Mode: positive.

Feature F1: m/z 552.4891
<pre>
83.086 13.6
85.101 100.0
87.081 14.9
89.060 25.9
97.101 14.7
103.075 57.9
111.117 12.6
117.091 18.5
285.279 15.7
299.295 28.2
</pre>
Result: [M+NH4]+ of C30H62O7; a weak lead is CCCCCCCCCCCCCCOCC(C)OCC(C)OCC(C)OCC(C)OCCOCCO or something close to it. Class: Organooxygen compounds. Observed at 6.1 min.
Annotated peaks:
  83.086 C6H11+
  85.101 C6H13+
  87.081 C5H11O+
  97.101 C7H13+
  103.075 C5H11O2+
  111.117 C8H15+
  117.091 C6H13O2+
  285.279 C18H37O2+
  299.295 C19H39O2+
Structure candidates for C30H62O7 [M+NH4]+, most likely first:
  CCCCCCCCCCCCCCOCC(C)OCC(C)OCC(C)OCC(C)OCCOCCO (0.36)
  other (0.64)

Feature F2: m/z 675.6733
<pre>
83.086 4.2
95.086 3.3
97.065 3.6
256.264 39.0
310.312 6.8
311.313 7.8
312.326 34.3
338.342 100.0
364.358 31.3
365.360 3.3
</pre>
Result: Possibly a dimer of the ion at 338.342. Tentative formulas, best first: C44H87N2O2+, score 0.16. Observed at 6.1 min.

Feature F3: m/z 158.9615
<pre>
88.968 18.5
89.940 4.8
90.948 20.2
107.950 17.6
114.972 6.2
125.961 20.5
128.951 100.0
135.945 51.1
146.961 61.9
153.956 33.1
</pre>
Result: Reads as inorganic or metal-containing ion. Observed at 9.0 min.

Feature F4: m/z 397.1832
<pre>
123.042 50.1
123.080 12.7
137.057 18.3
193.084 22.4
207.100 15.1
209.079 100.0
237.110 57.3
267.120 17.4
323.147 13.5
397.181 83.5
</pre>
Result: Likely formula C18H30O8 ([M+Na]+, ion C18H30NaO8+). Observed at 7.6 min.
Annotated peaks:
  123.042 C5H8NaO2+
  137.057 C6H10NaO2+
  193.084 C9H14NaO3+
  207.100 C10H16NaO3+
  209.079 C9H14NaO4+
  237.110 C11H18NaO4+
  267.120 C12H20NaO5+
  397.181 C18H30NaO8+ precursor

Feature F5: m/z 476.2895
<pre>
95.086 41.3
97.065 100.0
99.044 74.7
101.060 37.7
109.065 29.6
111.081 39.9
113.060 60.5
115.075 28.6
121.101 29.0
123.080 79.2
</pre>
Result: Likely formula C23H38O9 ([M+NH4]+, ion C23H42NO9+). Observed at 6.9 min.
Annotated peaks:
  95.086 C7H11+
  97.065 C6H9O+
  99.044 C5H7O2+
  101.060 C5H9O2+
  109.065 C7H9O+
  111.081 C7H11O+
  113.060 C6H9O2+
  115.075 C6H11O2+
  121.101 C9H13+

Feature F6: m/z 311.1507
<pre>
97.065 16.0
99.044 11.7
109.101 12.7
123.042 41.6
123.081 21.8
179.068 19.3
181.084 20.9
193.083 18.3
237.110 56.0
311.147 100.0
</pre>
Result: Tentative composition C16H23O6+. This spectrum alone may not be enough to confirm it. Observed at 7.1 min.

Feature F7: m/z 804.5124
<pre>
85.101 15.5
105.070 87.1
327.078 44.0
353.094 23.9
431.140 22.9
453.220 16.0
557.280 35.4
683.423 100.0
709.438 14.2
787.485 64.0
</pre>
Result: Mass differences fit NH3 to 787.485. By mass alone: 105.070 C8H9+, 85.101 C6H13+. Observed at 6.7 min.

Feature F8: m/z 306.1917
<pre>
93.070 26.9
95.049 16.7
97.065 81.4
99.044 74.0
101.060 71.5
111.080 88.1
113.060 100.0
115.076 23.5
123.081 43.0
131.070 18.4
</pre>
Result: Likely formula C14H24O6 ([M+NH4]+, ion C14H28NO6+). Observed at 7.0 min.
Annotated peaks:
  93.070 C7H9+
  95.049 C6H7O+
  97.065 C6H9O+
  99.044 C5H7O2+
  101.060 C5H9O2+
  111.080 C7H11O+
  113.060 C6H9O2+
  115.076 C6H11O2+
  131.070 C6H11O3+

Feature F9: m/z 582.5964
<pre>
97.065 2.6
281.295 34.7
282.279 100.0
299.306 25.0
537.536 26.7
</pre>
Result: [M+NH4]+ of C36H72N2O2; a weak lead is N-[2-(hexadecanoylamino)ethyl]octadecanamide, CCCCCCCCCCCCCCCCCC(=O)NCCNC(=O)CCCCCCCCCCCCCCC or something close to it. Observed at 7.2 min.
Annotated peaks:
  281.295 C18H37N2+
  282.279 C18H36NO+
  299.306 C18H39N2O+
  537.536 C34H69N2O2+ (C2H7N lost)
Structure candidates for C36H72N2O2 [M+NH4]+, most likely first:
  N-[2-(hexadecanoylamino)ethyl]octadecanamide, CCCCCCCCCCCCCCCCCC(=O)NCCNC(=O)CCCCCCCCCCCCCCC (0.65)
  other (0.35)

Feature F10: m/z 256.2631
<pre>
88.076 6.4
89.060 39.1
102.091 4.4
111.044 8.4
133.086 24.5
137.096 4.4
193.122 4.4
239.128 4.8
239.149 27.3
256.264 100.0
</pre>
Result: By mass alone: 88.076 C4H10NO+. Observed at 6.1 min.

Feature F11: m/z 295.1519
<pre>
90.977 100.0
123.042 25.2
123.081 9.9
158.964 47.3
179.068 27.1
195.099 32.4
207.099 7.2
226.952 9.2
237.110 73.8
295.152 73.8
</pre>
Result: Tentative composition C14H24NaO5+. Observed at 7.6 min.
Annotated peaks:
  123.042 C5H8NaO2+
  179.068 C8H12NaO3+
  195.099 C9H16NaO3+
  207.099 C10H16NaO3+ (C4H8O2 lost)
  237.110 C11H18NaO4+ (C3H6O lost)
  295.152 C14H24NaO5+ precursor

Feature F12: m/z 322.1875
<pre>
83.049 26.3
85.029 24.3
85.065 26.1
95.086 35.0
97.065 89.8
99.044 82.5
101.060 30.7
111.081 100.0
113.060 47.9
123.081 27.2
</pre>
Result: Likely formula C14H24O7 ([M+NH4]+, ion C14H28NO7+). Observed at 6.9 min.
Annotated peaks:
  83.049 C5H7O+
  85.029 C4H5O2+
  85.065 C5H9O+
  95.086 C7H11+
  97.065 C6H9O+
  99.044 C5H7O2+
  101.060 C5H9O2+
  111.081 C7H11O+
  113.060 C6H9O2+

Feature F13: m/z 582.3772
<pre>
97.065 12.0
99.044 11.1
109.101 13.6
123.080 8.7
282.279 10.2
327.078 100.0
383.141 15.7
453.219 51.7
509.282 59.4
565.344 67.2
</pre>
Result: By mass alone: 109.101 C8H13+. Observed at 6.6 min.

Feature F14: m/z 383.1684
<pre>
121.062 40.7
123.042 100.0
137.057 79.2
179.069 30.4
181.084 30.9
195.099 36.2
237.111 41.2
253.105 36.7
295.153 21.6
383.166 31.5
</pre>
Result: Likely formula C17H28O8 ([M+Na]+, ion C17H28NaO8+). Observed at 7.7 min.
Annotated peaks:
  121.062 C6H10NaO+
  123.042 C5H8NaO2+
  137.057 C6H10NaO2+
  179.069 C8H12NaO3+
  181.084 C8H14NaO3+
  195.099 C9H16NaO3+
  237.111 C11H18NaO4+
  253.105 C11H18NaO5+
  383.166 C17H28NaO8+ precursor

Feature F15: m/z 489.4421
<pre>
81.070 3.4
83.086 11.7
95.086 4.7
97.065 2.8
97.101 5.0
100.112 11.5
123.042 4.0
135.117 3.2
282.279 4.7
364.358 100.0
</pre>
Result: Tentative composition C31H57N2O2+. Observed at 6.6 min.
Annotated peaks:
  83.086 C6H11+
  95.086 C7H11+
  97.101 C7H13+
  100.112 C6H14N+
  282.279 C18H36NO+
  364.358 C24H46NO+

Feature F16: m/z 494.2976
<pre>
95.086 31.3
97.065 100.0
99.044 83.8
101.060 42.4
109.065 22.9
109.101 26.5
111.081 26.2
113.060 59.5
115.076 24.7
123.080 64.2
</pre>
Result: Likely formula C23H40O10 ([M+NH4]+, ion C23H44NO10+). Observed at 6.9 min.
Annotated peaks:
  95.086 C7H11+
  97.065 C6H9O+
  99.044 C5H7O2+
  101.060 C5H9O2+
  109.065 C7H9O+
  109.101 C8H13+
  111.081 C7H11O+
  113.060 C6H9O2+
  115.076 C6H11O2+

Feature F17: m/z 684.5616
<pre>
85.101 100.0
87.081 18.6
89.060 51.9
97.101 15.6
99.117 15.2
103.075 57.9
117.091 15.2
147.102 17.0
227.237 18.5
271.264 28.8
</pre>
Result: Likely formula C36H74O10 ([M+NH4]+, ion C36H78NO10+). Class: Organooxygen compounds. Observed at 6.0 min.
Annotated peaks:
  85.101 C6H13+
  87.081 C5H11O+
  97.101 C7H13+
  99.117 C7H15+
  103.075 C5H11O2+
  117.091 C6H13O2+
  147.102 C7H15O3+
  227.237 C15H31O+
  271.264 C17H35O2+
Structure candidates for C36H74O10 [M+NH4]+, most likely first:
  CCCCCCCCCCCCOCC(C)OCC(C)OCC(C)OCC(C)OCC(C)OCC(C)OCCOCCOCCO (0.27)
  other (0.73)

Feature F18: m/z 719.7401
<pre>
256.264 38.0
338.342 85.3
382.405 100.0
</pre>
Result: Tentative formulas, best first: C47H95N2O2+, score 0.41. Observed at 6.1 min.

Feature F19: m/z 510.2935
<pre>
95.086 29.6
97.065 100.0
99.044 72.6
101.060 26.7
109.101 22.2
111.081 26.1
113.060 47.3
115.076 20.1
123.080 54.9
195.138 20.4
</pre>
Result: Tentative composition C23H44NO11+. Another ion of the same compound would help confirm this. Observed at 6.8 min.
Annotated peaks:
  95.086 C7H11+
  97.065 C6H9O+
  99.044 C5H7O2+
  101.060 C5H9O2+
  109.101 C8H13+
  111.081 C7H11O+
  113.060 C6H9O2+
  115.076 C6H11O2+
  195.138 C12H19O2+

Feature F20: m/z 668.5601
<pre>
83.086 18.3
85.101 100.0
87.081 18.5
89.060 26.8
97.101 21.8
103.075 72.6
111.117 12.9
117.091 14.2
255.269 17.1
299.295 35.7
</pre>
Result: Tentative formulas, best first: C43H74NO4+, score 0.42. By mass alone: 111.117 C8H15+, 97.101 C7H13+, 89.060 C4H9O2+, 85.101 C6H13+, 83.086 C6H11+. Often a marker: 89.060 (polyethylene glycol unit); isomers are possible. Observed at 6.4 min.

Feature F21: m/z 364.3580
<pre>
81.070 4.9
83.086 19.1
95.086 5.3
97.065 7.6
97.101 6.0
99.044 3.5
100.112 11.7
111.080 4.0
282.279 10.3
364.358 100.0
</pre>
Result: Likely formula C24H45NO ([M+H]+, ion C24H46NO+). Observed at 6.3 min.
Annotated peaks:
  81.070 C6H9+
  83.086 C6H11+
  95.086 C7H11+
  97.065 C6H9O+
  97.101 C7H13+
  100.112 C6H14N+
  111.080 C7H11O+
  282.279 C18H36NO+ (C6H10 lost)
  364.358 C24H46NO+ precursor

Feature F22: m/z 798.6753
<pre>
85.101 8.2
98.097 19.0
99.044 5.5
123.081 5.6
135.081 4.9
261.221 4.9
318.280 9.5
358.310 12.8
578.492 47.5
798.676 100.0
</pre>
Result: By mass alone: 98.097 C6H12N+, 85.101 C6H13+. Observed at 7.0 min.

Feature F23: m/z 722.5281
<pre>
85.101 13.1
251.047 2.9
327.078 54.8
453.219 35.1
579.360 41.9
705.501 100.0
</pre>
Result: Tentative composition C45H73NO4P+. Observed at 7.5 min.
Annotated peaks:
  85.101 C6H13+
  453.219 C27H34O4P+
  579.360 C36H52O4P+
  705.501 C45H70O4P+ (NH3 lost)
Structure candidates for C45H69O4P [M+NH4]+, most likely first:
  tris(4-nonylphenyl) phosphate, CCCCCCCCCc1ccc(OP(=O)(Oc2ccc(CCCCCCCCC)cc2)Oc2ccc(CCCCCCCCC)cc2)cc1 (0.20)
  tris(2-nonylphenyl) phosphate, CCCCCCCCCc1ccccc1OP(=O)(Oc1ccccc1CCCCCCCCC)Oc1ccccc1CCCCCCCCC (0.05)
  (3-nonylphenyl) bis(4-nonylphenyl) phosphate, CCCCCCCCCc1ccc(OP(=O)(Oc2ccc(CCCCCCCCC)cc2)Oc2cccc(CCCCCCCCC)c2)cc1 (0.03)
  CC(C)CCCCCCc1ccc(OP(=O)(Oc2ccc(CCCCCCC(C)C)cc2)Oc2ccc(CCCCCCC(C)C)cc2)cc1 (in silico) (0.03)
  other (0.69)

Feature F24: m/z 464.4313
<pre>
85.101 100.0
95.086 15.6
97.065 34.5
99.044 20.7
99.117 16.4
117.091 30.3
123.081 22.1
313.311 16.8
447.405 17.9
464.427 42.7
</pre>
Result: Likely formula C26H54O5 ([M+NH4]+, ion C26H58NO5+). Class: Organooxygen compounds. This scan alone may not settle the call. Observed at 6.2 min.
Annotated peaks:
  85.101 C6H13+
  95.086 C7H11+
  97.065 C6H9O+
  99.044 C5H7O2+
  99.117 C7H15+
  117.091 C6H13O2+
  447.405 C26H55O5+ (NH3 lost)
  464.427 C26H58NO5+ precursor
Structure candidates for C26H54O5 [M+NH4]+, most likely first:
  CCCCCCCCCCCCCCOCC(C)OCC(C)OCC(C)OCC(C)O (in silico) (0.17)
  other (0.83)

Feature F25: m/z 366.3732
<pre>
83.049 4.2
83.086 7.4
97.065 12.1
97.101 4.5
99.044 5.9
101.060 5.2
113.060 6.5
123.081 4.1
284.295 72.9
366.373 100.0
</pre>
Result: Tentative composition C24H48NO+. Observed at 6.8 min.
Annotated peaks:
  83.049 C5H7O+
  83.086 C6H11+
  97.065 C6H9O+
  97.101 C7H13+
  284.295 C18H38NO+ (C6H10 lost)
  366.373 C24H48NO+ precursor

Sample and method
Species: Marinobacter
Acquired on: Q Exactive
Preparation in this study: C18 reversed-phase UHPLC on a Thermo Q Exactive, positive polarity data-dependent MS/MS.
Study design: Small molecules were examined in the inhibitory zone of Marinobacter cultures. Cultures appear to be grown with and without 3 mM iron, with A and B series replicates, and compared by LC-MS/MS.
Sample: treatment: iron 3 mM
Dataset: Bacterial inhibitory zone exp 20190118
